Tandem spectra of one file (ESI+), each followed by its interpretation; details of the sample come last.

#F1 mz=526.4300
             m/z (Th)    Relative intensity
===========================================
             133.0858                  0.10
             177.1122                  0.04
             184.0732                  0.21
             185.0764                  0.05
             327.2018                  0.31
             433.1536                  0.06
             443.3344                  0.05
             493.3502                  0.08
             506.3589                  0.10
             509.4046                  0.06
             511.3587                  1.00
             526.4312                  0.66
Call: C27H60NO8+; most likely C27H56O8 as [M+NH4]+. No structure assigned. Retention 129 s.

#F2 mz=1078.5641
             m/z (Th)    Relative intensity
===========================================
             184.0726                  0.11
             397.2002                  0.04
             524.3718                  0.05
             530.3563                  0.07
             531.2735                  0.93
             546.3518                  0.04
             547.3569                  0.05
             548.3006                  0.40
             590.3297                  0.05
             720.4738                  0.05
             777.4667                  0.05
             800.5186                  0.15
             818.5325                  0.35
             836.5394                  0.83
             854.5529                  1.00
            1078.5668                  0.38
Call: Best ion formula, uncertain: C66H80NO12+. This ion alone may not settle the call. Retention 135 s.

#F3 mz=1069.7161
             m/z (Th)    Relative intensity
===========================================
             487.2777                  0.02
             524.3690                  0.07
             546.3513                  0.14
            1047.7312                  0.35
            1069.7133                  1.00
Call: Best ion formula, uncertain: C52H108N2NaO14P2+. Retention 150 s.

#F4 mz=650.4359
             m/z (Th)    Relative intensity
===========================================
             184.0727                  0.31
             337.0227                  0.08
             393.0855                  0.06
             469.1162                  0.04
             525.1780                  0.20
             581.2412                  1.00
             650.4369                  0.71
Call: Best ion formula, uncertain: C33H65NO9P+. Some main peaks are unassigned, so the spectrum may be mixed. Retention 159 s.

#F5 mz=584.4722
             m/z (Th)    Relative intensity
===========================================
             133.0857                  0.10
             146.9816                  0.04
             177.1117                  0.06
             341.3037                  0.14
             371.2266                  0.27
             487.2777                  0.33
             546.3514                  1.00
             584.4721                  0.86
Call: Ion formula C30H66NO9+; adduct and structure open. A better scan would help confirm this. Some main peaks are unassigned, so the spectrum may be mixed. Retention 138 s.

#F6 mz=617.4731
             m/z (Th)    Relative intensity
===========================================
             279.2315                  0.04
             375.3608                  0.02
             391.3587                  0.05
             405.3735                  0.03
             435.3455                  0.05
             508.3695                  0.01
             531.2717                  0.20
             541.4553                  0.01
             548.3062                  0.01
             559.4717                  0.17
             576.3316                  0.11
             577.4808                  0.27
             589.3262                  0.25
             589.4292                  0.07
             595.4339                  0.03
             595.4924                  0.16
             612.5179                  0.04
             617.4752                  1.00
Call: Best ion formula, uncertain: C36H66NaO6+. This ion alone may not settle the call. Retention 137 s.

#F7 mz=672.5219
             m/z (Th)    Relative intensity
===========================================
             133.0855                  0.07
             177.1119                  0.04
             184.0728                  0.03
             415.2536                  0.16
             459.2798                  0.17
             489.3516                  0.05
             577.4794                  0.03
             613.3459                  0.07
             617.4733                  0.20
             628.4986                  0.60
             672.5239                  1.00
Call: Ion formula C34H74NO11+; adduct and structure open. A better scan would help confirm this. Retention 137 s.

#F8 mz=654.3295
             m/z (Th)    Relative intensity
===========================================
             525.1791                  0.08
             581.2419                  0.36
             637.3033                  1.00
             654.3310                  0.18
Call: [M+NH4]+ of C33H50O8P2; best candidate, uncertain: CC(C)(C)c1ccc(OP2(=O)OCC3(CO2)COP(=O)(Oc2ccc(C(C)(C)C)cc2C(C)(C)C)OC3)c(C(C)(C)C)c1. (p = 0.63). Retention 149 s.
Assigned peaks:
  654.3310: C33H54NO8P2+ precursor
  637.3033: C33H51O8P2+ (NH3 lost)
  581.2419: C29H43O8P2+ (C4H11N lost)
  525.1791: C25H35O8P2+
Candidates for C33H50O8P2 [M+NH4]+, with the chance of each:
  CC(C)(C)c1ccc(OP2(=O)OCC3(CO2)COP(=O)(Oc2ccc(C(C)(C)C)cc2C(C)(C)C)OC3)c(C(C)(C)C)c1 (63%)
  other (37%)

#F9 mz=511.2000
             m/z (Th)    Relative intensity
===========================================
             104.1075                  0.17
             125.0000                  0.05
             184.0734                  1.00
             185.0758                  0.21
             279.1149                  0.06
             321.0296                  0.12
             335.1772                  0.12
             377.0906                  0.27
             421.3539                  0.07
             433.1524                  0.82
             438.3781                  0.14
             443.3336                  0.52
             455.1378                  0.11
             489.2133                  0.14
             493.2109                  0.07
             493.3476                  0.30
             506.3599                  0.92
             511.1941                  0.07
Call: Neutral losses: C4H8 to 455.1378, C6H6 to 433.1524. Low-mass fragments fit 104.1075 C5H14NO+. No formula scored well. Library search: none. Retention 129 s.

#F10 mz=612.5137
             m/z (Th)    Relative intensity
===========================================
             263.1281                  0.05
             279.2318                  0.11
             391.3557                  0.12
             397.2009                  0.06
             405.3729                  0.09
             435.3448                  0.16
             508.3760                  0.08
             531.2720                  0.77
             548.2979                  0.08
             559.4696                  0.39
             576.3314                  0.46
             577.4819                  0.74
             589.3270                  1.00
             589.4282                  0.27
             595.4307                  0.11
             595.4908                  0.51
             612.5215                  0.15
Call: C36H70NO6+; most likely C36H66O6 as [M+NH4]+. No structure assigned. Some main peaks are unassigned, so the spectrum may be mixed. Retention 137 s.

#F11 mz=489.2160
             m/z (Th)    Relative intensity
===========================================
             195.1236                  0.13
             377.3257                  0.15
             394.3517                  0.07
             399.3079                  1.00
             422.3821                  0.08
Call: Best ion formula, uncertain: C23H39O7P2+. This ion alone may not settle the call. Some main peaks are unassigned, so the spectrum may be mixed. Retention 133 s.

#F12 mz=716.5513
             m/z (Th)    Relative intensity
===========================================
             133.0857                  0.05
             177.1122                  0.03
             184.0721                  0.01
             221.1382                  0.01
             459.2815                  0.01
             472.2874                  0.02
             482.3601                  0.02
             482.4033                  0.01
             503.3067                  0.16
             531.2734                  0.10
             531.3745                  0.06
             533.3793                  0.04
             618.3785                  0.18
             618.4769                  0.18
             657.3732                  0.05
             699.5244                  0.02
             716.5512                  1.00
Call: Best ion formula, uncertain: C36H78NO12+. Retention 132 s.

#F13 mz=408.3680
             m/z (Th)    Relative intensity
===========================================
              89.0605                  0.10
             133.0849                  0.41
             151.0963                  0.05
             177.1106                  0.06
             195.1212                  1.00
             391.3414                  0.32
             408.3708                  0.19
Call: Tentatively 2-[2-[2-(2-tetradecoxyethoxy)ethoxy]ethoxy]ethanol, CCCCCCCCCCCCCCOCCOCCOCCOCCO or a related isomer (C22H46O5, [M+NH4]+). (p = 0.51). Retention 158 s.
Assigned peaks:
  408.3708: C22H50NO5+ precursor
  391.3414: C22H47O5+ (NH3 lost)
  195.1212: C8H19O5+
  151.0963: C6H15O4+
Candidates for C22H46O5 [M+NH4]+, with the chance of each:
  2-[2-[2-(2-tetradecoxyethoxy)ethoxy]ethoxy]ethanol, CCCCCCCCCCCCCCOCCOCCOCCOCCO (51%)
  other (49%)

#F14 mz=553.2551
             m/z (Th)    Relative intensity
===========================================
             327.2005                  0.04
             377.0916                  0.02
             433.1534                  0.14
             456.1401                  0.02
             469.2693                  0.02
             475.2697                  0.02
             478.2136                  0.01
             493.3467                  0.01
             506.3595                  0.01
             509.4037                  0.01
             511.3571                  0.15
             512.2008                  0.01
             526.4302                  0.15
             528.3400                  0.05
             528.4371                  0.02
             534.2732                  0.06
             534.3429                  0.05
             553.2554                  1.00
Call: Best ion formula, uncertain: C33H38NaO6+. This ion alone may not settle the call. Retention 129 s.

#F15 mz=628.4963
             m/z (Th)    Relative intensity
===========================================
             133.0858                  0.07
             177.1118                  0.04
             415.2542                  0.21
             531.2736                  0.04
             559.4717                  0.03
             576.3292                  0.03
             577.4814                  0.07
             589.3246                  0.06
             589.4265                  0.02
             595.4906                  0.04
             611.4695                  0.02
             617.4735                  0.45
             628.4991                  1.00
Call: C32H70NO10+; most likely C32H66O10 as [M+NH4]+. No structure assigned. Retention 137 s.

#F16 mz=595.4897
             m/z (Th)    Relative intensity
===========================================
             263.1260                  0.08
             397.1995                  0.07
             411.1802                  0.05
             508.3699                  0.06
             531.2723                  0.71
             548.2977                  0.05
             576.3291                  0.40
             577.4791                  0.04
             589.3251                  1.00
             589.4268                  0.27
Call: Best ion formula, uncertain: C36H67O6+. This ion alone may not settle the call. Some main peaks are unassigned, so the spectrum may be mixed. Retention 137 s.

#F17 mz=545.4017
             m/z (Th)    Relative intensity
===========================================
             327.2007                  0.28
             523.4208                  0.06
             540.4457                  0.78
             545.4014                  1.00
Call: Best ion formula, uncertain: C28H58NaO8+. This ion alone may not settle the call. Retention 147 s.

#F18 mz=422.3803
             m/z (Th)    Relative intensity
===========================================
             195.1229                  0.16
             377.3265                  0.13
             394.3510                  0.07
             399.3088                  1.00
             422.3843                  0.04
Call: Best ion formula, uncertain: C23H52NO5+. A better scan would help confirm this. Some main peaks are unassigned, so the spectrum may be mixed. Retention 133 s.

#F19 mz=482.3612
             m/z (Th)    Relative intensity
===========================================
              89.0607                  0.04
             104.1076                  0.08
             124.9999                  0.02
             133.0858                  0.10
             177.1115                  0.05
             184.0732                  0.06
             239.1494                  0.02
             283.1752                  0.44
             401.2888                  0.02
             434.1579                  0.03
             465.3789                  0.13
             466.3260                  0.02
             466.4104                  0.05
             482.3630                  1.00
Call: Best ion formula, uncertain: C24H53NO6P+. Retention 131 s.

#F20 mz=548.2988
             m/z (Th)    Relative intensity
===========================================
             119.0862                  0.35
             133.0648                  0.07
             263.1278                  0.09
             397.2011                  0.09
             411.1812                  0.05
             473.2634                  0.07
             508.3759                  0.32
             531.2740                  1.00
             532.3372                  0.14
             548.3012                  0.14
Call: C33H42NO6+; most likely C33H38O6 as [M+NH4]+. No structure assigned. (p = 0.88). Retention 136 s.
Assigned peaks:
  548.3012: C33H42NO6+ precursor
  531.2740: C33H39O6+ (NH3 lost)
  411.1812: C24H27O6+
  397.2011: C24H29O5+
  263.1278: C15H19O4+
  133.0648: C9H9O+
  119.0862: C9H11+

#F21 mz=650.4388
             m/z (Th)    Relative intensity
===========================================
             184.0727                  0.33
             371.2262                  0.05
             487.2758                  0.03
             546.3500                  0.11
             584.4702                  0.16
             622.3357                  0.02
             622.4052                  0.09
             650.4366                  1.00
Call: Likely the lipid PS O-27:1 (C33H64NO9P, [M+H]+). (p = 0.83). Retention 138 s.
Assigned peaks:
  650.4366: C33H65NO9P+ precursor
  622.4052: C31H61NO9P+ (C2H4 lost)

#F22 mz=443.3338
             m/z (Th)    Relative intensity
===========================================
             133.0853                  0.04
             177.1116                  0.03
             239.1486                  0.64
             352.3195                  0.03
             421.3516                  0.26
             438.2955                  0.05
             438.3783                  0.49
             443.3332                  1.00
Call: Best ion formula, uncertain: C23H48NaO6+. A better scan would help confirm this. Retention 128 s.

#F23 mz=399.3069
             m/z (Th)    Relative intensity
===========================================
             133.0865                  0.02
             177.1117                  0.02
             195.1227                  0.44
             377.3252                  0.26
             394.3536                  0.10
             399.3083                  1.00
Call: Best ion formula, uncertain: C21H44NaO5+. A better scan would help confirm this. (p = 0.74). Retention 133 s.
Assigned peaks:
  399.3083: C21H44NaO5+ precursor
  195.1227: C8H19O5+

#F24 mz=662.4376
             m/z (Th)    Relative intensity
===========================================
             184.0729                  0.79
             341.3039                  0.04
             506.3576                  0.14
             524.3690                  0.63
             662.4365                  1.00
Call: Best ion formula, uncertain: C34H65NO9P+. Likely class: Glycerophospholipids. (p = 0.82). Retention 144 s.
Assigned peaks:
  662.4365: C34H65NO9P+ precursor
  524.3690: C26H55NO7P+
  506.3576: C26H53NO6P+
  341.3039: C21H41O3+

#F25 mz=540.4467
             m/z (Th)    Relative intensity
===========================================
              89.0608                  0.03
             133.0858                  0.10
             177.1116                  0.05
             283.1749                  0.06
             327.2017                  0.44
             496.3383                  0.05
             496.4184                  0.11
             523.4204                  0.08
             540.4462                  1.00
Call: C28H62NO8+; most likely C28H58O8 as [M+NH4]+. No structure assigned. (p = 0.85). Retention 146 s.
Assigned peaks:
  540.4462: C28H62NO8+ precursor
  523.4204: C28H59O8+ (NH3 lost)
  327.2017: C14H31O8+
  283.1749: C12H27O7+
Candidates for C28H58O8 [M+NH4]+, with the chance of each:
  CCCCCCCCCCCCCCOCCOCCOCCOCCOCCOCCOCCO (26%)
  CCCCCCCCCCCCC(C)OCCOCCOCCOCCOCCOCCOCCO (in silico) (6%)
  other (68%)

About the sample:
Source: Homo sapiens
Sample metadata: material: plasma
Dataset: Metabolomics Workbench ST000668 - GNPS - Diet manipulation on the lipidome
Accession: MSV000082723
